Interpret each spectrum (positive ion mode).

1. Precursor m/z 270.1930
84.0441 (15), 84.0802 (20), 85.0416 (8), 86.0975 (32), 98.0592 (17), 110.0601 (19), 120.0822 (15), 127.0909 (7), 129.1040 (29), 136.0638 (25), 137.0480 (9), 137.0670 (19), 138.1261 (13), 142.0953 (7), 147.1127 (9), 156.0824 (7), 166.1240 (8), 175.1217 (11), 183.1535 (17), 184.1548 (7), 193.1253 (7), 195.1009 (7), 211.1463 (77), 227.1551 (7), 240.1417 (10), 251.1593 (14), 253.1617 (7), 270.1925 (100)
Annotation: Tentative composition C12H24N5O2+. A better scan would help confirm this. RT = 0.7 min

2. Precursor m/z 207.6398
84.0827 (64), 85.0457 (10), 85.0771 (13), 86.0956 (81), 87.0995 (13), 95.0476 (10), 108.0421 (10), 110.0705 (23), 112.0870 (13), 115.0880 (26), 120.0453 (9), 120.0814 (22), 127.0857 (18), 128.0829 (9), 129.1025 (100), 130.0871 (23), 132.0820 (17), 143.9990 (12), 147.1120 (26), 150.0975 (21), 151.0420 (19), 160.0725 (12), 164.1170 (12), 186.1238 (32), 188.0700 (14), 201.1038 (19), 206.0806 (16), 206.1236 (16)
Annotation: Formula: undetermined. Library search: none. RT = 0.7 min

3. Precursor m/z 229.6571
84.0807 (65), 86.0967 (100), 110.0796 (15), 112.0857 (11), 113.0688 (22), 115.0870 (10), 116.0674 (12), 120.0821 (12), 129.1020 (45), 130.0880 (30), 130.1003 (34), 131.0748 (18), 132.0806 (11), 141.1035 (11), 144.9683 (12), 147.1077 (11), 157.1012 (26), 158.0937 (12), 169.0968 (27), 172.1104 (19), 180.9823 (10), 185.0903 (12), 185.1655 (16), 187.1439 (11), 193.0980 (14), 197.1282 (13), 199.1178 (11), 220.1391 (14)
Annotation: Formula: undetermined. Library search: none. RT = 0.7 min

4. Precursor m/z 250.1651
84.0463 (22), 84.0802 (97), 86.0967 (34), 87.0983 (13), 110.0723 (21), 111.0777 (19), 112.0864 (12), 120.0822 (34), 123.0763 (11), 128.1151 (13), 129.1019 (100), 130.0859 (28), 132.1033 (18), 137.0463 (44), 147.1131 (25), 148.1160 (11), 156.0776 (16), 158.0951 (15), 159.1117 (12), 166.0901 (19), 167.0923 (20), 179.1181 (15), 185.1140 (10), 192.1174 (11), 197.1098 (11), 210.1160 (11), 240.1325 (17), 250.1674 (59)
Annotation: Low-mass fragments fit 112.0864 C5H10N3+, 86.0967 C5H12N+, 84.0802 C5H10N+. Formula: undetermined. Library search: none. RT = 0.8 min

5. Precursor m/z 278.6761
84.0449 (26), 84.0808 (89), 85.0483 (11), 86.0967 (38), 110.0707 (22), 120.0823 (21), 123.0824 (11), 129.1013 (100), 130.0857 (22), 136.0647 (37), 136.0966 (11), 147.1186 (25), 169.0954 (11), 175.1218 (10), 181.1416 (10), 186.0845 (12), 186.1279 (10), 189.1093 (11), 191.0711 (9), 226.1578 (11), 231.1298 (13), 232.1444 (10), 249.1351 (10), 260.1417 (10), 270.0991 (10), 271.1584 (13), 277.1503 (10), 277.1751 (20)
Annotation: Formula: undetermined. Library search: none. RT = 0.8 min

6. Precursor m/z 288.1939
84.0812 (41, C5H10N+), 86.0964 (100, C5H12N+), 87.0998 (18), 101.1076 (14, C5H13N2+), 105.0694 (19, C8H9+), 110.0725 (21), 112.0515 (15, C4H6N3O+), 112.0862 (12, C5H10N3+), 120.0658 (10, C4H10NO3+), 127.0412 (21, C9H5N+•), 129.1021 (41, C6H13N2O+), 130.0691 (11), 130.0855 (9, C6H12NO2+), 136.0620 (31), 143.1192 (19), 155.0841 (10), 156.0815 (13, C11H10N+), 175.1147 (15), 185.1654 (70, C10H21N2O+), 186.1643 (10), 189.1240 (16, C8H17N2O3+ (C5H9NO lost)), 213.1614 (22, C11H21N2O2+ (C2H5NO2 lost)), 244.1671 (14), 247.1123 (11), 266.1739 (9), 268.1745 (10), 280.1468 (12), 288.1979 (26)
Annotation: Tentative composition C13H26N3O4+. Confidence 0.73. RT = 0.8 min

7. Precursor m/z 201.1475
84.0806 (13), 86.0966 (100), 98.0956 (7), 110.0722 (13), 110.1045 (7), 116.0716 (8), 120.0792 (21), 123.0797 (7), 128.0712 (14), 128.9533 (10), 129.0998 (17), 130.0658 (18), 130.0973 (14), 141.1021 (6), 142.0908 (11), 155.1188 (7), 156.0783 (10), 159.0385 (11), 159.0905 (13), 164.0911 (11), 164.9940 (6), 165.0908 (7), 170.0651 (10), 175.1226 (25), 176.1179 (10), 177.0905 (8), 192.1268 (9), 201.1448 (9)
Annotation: Low-mass fragments fit 155.1188 C8H15N2O+, 130.0973 C5H12N3O+, 128.0712 C6H10NO2+. Formula: undetermined. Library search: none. RT = 0.8 min

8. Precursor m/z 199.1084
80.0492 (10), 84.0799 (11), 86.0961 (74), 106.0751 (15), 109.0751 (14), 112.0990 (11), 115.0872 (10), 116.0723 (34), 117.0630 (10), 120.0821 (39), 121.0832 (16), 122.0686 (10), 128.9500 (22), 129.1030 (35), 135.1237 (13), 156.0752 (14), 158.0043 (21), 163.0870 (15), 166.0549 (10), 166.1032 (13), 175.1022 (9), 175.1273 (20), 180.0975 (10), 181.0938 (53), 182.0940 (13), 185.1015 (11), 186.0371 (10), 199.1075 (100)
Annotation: C9H15N2O3+; most likely C9H14N2O3 as [M+H]+. No structure assigned. RT = 0.8 min

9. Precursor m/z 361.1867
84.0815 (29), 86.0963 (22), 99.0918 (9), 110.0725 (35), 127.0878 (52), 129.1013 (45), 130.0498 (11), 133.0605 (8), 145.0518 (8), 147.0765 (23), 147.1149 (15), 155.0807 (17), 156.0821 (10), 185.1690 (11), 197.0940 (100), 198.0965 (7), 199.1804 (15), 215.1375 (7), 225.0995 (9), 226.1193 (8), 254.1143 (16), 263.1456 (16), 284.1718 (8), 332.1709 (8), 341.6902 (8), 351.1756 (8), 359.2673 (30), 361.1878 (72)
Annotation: Low-mass fragments fit 156.0821 C11H10N+, 147.0765 C5H11N2O3+, 130.0498 C5H8NO3+, 127.0878 C6H11N2O+, 99.0918 C5H11N2+, 86.0963 C5H12N+, 84.0815 C5H10N+. Formula: undetermined. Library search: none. RT = 0.9 min

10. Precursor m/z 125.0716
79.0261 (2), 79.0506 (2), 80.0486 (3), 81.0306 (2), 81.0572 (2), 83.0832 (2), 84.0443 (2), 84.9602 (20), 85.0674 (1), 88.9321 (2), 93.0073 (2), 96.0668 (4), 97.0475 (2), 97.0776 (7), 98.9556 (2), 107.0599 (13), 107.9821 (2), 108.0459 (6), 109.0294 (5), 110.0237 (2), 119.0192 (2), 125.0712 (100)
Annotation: The ion is C6H9N2O+. A better scan would help confirm this. RT = 0.9 min

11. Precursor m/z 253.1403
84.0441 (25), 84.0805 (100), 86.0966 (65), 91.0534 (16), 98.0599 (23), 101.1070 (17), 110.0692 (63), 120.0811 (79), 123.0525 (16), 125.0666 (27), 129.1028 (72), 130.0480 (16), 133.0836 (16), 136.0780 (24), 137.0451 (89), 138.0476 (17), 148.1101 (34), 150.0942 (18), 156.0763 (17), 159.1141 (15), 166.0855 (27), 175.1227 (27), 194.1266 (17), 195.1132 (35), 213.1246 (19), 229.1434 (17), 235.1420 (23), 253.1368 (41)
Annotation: Low-mass fragments fit 156.0763 C6H10N3O2+, 129.1028 C6H13N2O+, 101.1070 C5H13N2+, 86.0966 C5H12N+, 84.0805 C5H10N+. Formula: undetermined. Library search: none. RT = 0.9 min

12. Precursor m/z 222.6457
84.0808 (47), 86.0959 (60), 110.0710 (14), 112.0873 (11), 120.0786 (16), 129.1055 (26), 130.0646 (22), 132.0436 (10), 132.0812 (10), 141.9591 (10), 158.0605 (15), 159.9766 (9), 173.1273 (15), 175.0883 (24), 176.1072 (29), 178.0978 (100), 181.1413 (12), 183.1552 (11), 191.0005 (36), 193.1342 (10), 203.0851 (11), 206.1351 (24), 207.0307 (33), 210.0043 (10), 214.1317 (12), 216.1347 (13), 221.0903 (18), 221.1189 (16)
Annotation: Formula: undetermined. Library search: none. RT = 0.9 min

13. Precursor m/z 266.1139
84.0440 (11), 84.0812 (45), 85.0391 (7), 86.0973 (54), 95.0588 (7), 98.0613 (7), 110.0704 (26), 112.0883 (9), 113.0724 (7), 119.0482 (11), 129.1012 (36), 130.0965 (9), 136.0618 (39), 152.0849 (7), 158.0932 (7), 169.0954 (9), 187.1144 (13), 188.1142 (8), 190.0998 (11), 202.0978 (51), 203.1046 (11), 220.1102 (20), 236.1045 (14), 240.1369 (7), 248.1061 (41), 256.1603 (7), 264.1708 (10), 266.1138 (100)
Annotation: Tentative composition C12H16N3O4+. RT = 0.9 min

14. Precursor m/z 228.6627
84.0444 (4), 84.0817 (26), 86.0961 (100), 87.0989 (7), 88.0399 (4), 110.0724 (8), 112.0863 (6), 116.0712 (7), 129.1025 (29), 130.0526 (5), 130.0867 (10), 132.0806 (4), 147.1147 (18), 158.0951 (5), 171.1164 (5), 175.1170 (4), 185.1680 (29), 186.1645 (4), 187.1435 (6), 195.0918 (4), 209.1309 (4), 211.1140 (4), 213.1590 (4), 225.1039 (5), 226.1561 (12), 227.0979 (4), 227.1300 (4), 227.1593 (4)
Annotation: Formula: undetermined. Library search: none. RT = 0.9 min

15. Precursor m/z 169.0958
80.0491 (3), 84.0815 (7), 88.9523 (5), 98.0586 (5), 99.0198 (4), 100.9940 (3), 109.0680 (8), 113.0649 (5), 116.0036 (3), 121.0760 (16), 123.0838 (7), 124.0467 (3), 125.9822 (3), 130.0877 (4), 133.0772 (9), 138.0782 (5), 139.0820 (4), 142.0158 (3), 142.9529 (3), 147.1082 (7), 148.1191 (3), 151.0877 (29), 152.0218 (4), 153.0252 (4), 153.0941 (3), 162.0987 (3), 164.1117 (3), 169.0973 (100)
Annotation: Low-mass fragments fit 121.0760 C7H9N2+, 84.0815 C5H10N+, 80.0491 C5H6N+. Formula: undetermined. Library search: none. RT = 0.9 min

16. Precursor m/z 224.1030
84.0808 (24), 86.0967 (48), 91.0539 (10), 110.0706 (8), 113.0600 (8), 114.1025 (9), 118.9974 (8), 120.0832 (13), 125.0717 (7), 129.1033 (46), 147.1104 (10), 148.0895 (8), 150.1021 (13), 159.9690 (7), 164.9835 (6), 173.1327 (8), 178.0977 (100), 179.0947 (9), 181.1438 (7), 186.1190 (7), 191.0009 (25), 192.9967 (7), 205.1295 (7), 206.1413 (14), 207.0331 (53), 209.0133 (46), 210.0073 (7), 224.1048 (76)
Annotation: C10H14N3O3+; most likely C10H13N3O3 as [M+H]+. No structure assigned. RT = 0.9 min

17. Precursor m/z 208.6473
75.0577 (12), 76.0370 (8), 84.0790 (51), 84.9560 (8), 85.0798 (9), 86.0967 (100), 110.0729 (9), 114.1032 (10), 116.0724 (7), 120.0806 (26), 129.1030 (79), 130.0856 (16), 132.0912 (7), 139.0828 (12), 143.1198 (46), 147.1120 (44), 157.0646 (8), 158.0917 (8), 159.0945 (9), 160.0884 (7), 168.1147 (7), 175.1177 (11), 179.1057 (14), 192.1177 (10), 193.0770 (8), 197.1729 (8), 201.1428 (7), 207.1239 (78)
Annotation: Formula: undetermined. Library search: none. RT = 0.9 min

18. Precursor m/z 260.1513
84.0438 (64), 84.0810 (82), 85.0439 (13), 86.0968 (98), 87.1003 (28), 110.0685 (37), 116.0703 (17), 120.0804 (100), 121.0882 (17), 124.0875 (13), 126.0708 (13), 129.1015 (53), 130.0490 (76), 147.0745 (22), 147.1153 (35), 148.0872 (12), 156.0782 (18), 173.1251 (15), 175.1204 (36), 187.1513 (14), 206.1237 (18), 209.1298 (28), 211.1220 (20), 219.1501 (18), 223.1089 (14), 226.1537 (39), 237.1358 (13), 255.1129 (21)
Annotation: Tentative composition C12H22NO5+. The call may need more than this one scan. RT = 1.0 min

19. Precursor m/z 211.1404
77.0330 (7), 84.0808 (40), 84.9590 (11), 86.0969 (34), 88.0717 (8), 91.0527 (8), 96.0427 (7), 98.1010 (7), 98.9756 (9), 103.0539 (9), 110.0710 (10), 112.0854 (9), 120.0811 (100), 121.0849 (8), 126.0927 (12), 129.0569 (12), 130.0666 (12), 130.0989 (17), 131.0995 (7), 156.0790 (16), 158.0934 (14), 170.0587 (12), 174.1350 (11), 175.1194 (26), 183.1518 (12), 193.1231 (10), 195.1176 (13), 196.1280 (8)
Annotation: Losses from the precursor: 2 H2O to 175.1194. Low-mass fragments fit 86.0969 C5H12N+, 84.0808 C5H10N+. Formula: undetermined. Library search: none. RT = 1.0 min

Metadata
Organism or sample type: Eggerthella lenta
MS platform: maXis
Study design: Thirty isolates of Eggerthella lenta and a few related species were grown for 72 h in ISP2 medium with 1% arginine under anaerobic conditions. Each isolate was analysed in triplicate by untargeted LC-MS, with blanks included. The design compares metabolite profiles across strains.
Preparation in this study: Anaerobic culture 72 h at 37 C in ISP2 with 1% arginine; untargeted LC-MS on a maXis QTOF.
Medium: ISP2 with 1% arginine
Method: maXis
Setting: anaerobic, 37 C
Time: 72 h
Strain: CC86D54
Project: UCSF E lenta cultures of 30 isolates
